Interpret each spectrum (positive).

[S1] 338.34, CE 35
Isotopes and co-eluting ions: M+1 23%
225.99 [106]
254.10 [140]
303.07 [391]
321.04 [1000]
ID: Ion formula probably C22H44NO+. The call may need more than this one scan. Elutes at 4462 s.

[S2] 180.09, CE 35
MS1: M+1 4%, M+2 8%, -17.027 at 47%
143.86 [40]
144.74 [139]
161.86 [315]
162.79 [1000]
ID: Ion formula probably C6H14NO5+. The call may need more than this one scan. Elutes at 185 s.

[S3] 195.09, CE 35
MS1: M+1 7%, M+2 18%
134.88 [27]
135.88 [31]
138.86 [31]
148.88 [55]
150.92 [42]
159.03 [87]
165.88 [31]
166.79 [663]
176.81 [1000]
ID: Ion formula probably C8H11N4O2+. The call may need more than this one scan. Elutes at 601 s.

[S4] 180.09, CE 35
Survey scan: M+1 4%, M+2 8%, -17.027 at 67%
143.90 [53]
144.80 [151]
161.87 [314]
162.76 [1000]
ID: Ion formula probably C6H14NO5+. The call may need more than this one scan. Elutes at 127 s.

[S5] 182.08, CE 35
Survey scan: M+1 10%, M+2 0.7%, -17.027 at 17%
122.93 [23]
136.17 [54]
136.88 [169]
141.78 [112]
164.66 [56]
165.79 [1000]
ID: Ion formula probably C9H12NO3+. The call may need more than this one scan. Elutes at 91 s.

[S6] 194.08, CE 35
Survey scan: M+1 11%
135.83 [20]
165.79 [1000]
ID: Ion formula probably C10H12NO3+. The call may need more than this one scan. Elutes at 667 s.

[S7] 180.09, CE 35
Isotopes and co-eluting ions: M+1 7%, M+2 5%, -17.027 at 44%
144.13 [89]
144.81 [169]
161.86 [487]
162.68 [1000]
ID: Ion formula probably C6H14NO5+. The call may need more than this one scan. Elutes at 495 s.

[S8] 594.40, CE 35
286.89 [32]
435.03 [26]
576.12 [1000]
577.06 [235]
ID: Ion formula probably C33H56NO8+. The call may need more than this one scan. The spectrum may be mixed. Elutes at 1175 s.

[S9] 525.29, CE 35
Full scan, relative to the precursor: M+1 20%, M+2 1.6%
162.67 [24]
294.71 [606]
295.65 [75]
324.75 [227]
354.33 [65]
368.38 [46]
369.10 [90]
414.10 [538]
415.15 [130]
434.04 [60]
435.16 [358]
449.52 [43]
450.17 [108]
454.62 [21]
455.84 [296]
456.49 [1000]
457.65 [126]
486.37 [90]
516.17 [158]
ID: Reads as multiply charged ion. This ion alone may not settle the call. Confidence 0.90. Elutes at 1481 s.

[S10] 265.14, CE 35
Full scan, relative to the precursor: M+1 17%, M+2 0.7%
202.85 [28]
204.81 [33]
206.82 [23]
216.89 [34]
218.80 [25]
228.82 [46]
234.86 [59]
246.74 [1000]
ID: Ion formula probably C15H21O4+. The call may need more than this one scan. Elutes at 540 s.

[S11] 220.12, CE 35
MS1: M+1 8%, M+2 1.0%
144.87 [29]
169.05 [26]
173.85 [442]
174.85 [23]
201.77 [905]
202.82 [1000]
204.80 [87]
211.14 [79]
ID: Ion formula probably C9H18NO5+. The call may need more than this one scan. Elutes at 239 s.

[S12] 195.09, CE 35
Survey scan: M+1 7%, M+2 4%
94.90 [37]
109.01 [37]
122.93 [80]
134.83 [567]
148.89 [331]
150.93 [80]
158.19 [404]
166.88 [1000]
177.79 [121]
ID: Ion formula probably C8H11N4O2+. The call may need more than this one scan. Elutes at 3083 s.

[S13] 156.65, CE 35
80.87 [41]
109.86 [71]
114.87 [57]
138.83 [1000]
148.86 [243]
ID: Reads as multiply charged ion. This ion alone may not settle the call. Confidence 0.90. Elutes at 397 s.

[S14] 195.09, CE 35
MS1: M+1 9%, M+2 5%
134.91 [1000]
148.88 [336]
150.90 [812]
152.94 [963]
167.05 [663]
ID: Ion formula probably C8H11N4O2+. The call may need more than this one scan. Elutes at 1976 s.

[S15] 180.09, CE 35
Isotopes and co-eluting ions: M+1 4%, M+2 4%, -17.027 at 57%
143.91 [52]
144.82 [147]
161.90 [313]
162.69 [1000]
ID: Ion formula probably C6H14NO5+. The call may need more than this one scan. Elutes at 240 s.

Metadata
Species named by the depositors: Solanum lycopersicum
Acquired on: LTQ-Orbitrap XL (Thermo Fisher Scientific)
This injection: organism: Solanum lycopersicum; dev stage: stage 1 fruit; tissue: fruit; ecotype: Micro-Tom; cultivar: Micro-Tom
Dataset: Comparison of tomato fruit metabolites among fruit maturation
